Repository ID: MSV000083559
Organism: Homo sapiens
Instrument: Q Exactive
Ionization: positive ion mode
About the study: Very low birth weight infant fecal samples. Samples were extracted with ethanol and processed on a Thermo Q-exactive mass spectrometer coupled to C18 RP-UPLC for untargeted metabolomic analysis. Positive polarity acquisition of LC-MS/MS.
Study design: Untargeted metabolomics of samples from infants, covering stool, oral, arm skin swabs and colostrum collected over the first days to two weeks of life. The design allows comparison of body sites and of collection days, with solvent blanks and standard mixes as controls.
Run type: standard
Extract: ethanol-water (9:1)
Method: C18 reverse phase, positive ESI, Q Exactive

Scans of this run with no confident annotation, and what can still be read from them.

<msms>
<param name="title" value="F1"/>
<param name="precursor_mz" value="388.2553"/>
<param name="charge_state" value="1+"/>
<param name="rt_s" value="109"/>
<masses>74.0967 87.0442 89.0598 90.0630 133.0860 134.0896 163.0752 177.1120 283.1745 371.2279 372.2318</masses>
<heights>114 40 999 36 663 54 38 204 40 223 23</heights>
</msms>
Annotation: [M+NH4]+ of C16H34O9, probably Octaethylene glycol, OCCOCCOCCOCCOCCOCCOCCOCCO. Likely class: Organooxygen compounds. Confidence 0.90.
Chance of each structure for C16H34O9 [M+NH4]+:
  Octaethylene glycol, OCCOCCOCCOCCOCCOCCOCCOCCO (90%)
  other (10%)
Assigned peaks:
  371.2279 C16H35O9+ loss of NH3
  283.1745 C12H27O7+
  177.1120 C8H17O4+
  133.0860 C6H13O3+
  89.0598 C4H9O2+
  87.0442 C4H7O2+

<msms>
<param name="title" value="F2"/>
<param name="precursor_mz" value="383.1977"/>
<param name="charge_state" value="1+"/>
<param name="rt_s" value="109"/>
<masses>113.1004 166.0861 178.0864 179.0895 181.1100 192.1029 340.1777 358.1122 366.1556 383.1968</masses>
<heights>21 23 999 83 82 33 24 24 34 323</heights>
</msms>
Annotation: Candidate ion formulas, none certain: C22H27N2O4+ 0.30. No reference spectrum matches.

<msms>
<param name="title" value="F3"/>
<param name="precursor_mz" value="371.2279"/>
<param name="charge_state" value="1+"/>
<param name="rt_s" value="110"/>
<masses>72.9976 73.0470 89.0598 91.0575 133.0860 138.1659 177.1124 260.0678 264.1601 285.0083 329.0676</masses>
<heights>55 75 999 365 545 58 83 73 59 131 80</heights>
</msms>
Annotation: [M+H]+ of C16H34O9, probably Octaethylene glycol, OCCOCCOCCOCCOCCOCCOCCOCCO. Likely class: Organooxygen compounds. Confidence 0.87.
Chance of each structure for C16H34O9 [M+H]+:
  Octaethylene glycol, OCCOCCOCCOCCOCCOCCOCCOCCO (87%)
  other (13%)
Assigned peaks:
  177.1124 C8H17O4+
  133.0860 C6H13O3+
  89.0598 C4H9O2+

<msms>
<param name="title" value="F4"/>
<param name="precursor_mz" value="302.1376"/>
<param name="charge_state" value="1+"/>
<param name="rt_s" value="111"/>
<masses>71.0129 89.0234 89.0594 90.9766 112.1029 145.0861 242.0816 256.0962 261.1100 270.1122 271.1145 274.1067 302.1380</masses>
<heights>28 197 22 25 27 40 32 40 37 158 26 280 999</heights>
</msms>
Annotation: Losses from the precursor: C2H4 to 274.1067, CH4O to 270.1122, C2H6O to 256.0962. Fragments with one fitting formula: 89.0594 C4H9O2+, 89.0234 C3H5O3+, 71.0129 C3H3O2+. Candidate ion formulas, none certain: C17H20NO4+ 0.48. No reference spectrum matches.

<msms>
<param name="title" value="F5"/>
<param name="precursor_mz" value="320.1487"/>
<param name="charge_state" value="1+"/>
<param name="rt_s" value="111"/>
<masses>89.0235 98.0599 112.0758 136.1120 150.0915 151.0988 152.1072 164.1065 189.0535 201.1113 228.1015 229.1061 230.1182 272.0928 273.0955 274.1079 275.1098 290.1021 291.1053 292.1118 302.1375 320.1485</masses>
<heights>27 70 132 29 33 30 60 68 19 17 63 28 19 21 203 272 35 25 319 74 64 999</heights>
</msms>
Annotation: Ion C17H22NO5+, likely [M+H]+ of C17H21NO5; structure open. A better scan would help confirm this. Confidence 0.84.
Assigned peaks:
  320.1485 C17H22NO5+ precursor
  302.1375 C17H20NO4+ loss of H2O
  290.1021 C15H16NO5+ loss of C2H6
  274.1079 C15H16NO4+ loss of C2H6O
  272.0928 C15H14NO4+ loss of C2H8O
  230.1182 C14H16NO2+ loss of C3H6O3
  228.1015 C14H14NO2+ loss of C3H8O3
  201.1113 C10H17O4+
  189.0535 C11H9O3+
  164.1065 C10H14NO+
  152.1072 C9H14NO+
  150.0915 C9H12NO+
  136.1120 C9H14N+
  112.0758 C6H10NO+
  98.0599 C5H8NO+
  89.0235 C3H5O3+

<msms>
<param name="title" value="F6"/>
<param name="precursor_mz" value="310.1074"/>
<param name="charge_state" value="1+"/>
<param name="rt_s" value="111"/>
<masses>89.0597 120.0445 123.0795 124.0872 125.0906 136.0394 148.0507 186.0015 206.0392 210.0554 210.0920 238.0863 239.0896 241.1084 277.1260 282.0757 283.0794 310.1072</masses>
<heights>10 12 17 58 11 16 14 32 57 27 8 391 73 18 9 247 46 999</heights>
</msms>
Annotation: Best ion formula, uncertain: C18H16NO4+. Confidence 0.51.
Assigned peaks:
  310.1072 C18H16NO4+ precursor
  282.0757 C16H12NO4+ loss of C2H4
  238.0863 C15H12NO2+ loss of C3H4O2
  210.0554 C13H8NO2+
  136.0394 C7H6NO2+
  123.0795 C8H11O+

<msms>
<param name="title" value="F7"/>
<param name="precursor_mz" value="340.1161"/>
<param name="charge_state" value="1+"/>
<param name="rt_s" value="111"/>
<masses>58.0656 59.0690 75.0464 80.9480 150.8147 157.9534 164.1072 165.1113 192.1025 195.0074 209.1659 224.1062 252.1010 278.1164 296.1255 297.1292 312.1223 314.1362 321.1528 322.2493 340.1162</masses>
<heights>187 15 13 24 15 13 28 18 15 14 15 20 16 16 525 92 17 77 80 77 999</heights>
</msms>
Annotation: Losses from the precursor: CO2 to 296.1255. Fragments with one fitting formula: 58.0656 C3H8N+. Candidate ion formulas, none certain: C12H23NO8P+ 0.28. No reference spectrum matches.

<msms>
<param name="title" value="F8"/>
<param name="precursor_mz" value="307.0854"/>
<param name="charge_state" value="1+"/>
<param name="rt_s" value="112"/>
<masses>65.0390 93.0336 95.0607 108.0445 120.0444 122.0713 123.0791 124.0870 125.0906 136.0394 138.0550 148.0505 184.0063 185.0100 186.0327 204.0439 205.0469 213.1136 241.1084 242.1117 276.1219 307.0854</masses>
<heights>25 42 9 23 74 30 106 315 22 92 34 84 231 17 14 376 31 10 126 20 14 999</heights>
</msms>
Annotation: [M+H]+ of C13H14N4O3S, probably Cc1cc(C)nc(NS(=O)(=O)c2ccc(NC=O)cc2)n1. Likely class: Benzene and substituted derivatives. Confidence 0.73.
Chance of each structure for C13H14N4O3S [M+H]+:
  Cc1cc(C)nc(NS(=O)(=O)c2ccc(NC=O)cc2)n1 (73%)
  other (27%)
Assigned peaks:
  307.0854 C13H15N4O3S+ precursor
  241.1084 C13H13N4O+ loss of H2O2S
  204.0439 C6H10N3O3S+
  184.0063 C7H6NO3S+
  148.0505 C7H6N3O+
  138.0550 C7H8NO2+
  136.0394 C7H6NO2+
  124.0870 C6H10N3+
  123.0791 C6H9N3+•
  122.0713 C6H8N3+
  120.0444 C7H6NO+
  108.0445 C6H6NO+
  93.0336 C6H5O+
  65.0390 C5H5+

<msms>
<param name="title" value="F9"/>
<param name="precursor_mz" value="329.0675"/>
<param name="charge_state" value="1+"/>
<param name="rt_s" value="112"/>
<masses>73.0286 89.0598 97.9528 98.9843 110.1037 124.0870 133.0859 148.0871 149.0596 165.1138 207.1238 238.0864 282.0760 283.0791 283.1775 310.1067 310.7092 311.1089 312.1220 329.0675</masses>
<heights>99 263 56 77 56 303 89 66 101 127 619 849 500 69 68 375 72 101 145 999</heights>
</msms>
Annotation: Composition C13H14N4NaO3S+; not identified further. Another ion of the same compound would help confirm this.

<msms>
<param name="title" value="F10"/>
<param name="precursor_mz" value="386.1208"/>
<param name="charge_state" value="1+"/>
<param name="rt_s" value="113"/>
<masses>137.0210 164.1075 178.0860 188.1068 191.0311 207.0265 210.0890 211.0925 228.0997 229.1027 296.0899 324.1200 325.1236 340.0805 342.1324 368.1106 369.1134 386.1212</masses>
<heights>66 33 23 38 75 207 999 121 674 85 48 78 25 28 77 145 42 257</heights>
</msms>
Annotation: Ion C18H21NNaO7+, likely [M+Na]+ of C18H21NO7; structure open. Confidence 0.71.
Assigned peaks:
  386.1212 C18H21NNaO7+ precursor
  368.1106 C18H19NNaO6+ loss of H2O
  342.1324 C17H21NNaO5+ loss of CO2
  324.1200 C17H19NNaO4+ loss of CH2O3
  228.0997 C12H15NNaO2+
  210.0890 C12H13NNaO+
  207.0265 C8H8NaO5+
  191.0311 C8H8NaO4+
  137.0210 C5H6NaO3+

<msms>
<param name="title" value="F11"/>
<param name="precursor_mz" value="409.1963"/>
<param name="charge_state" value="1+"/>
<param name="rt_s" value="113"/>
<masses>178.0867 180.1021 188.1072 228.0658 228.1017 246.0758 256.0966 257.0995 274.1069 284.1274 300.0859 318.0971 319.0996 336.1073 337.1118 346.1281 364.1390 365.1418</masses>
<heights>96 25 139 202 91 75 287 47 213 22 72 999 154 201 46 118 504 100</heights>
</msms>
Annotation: Best ion formula, uncertain: C20H29N2O7+. A better scan would help confirm this.

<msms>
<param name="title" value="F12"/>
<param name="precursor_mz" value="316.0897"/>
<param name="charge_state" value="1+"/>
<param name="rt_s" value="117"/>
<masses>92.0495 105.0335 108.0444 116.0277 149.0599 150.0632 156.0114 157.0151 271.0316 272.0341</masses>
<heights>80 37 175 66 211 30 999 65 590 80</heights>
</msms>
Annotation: Losses from the precursor: C2H7N to 271.0316. Fragments with one fitting formula: 92.0495 C6H6N+. Formula: undetermined. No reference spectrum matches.

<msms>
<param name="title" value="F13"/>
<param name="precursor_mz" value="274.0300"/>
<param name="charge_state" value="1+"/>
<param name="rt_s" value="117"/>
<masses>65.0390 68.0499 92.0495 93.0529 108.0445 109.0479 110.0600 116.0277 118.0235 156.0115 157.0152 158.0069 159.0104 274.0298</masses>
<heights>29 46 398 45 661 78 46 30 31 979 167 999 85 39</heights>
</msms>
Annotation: Fragments with one fitting formula: 92.0495 C6H6N+. Candidate ion formulas, none certain: C12H8N3O3S+ 0.19; C11H13ClNO3S+ 0.11. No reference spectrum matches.

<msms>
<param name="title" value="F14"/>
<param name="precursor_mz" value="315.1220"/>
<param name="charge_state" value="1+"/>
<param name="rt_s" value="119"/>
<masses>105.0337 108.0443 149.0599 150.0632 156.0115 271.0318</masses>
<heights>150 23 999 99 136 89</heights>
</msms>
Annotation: [M+H]+ of C18H18O5, probably Diethylene glycol dibenzoate, O=C(OCCOCCOC(=O)c1ccccc1)c1ccccc1. Confidence 0.83.
Chance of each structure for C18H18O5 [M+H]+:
  Diethylene glycol dibenzoate, O=C(OCCOCCOC(=O)c1ccccc1)c1ccccc1 (83%)
  other (17%)
Assigned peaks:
  149.0599 C9H9O2+
  105.0337 C7H5O+ benzoyl

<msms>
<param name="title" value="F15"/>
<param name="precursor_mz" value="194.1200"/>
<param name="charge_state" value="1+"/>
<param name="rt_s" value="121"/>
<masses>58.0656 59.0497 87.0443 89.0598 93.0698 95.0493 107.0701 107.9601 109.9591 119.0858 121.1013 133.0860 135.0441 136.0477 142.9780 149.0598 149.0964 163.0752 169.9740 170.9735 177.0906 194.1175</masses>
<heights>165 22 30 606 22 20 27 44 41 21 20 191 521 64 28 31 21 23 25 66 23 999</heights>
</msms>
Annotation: Ion C11H16NO2+, likely [M+H]+ of C11H15NO2; structure open. Confidence 0.87.
Assigned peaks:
  194.1175 C11H16NO2+ precursor
  149.0598 C9H9O2+ loss of C2H7N
  135.0441 C8H7O2+ loss of C3H9N
  87.0443 C4H7O2+
  58.0656 C3H8N+
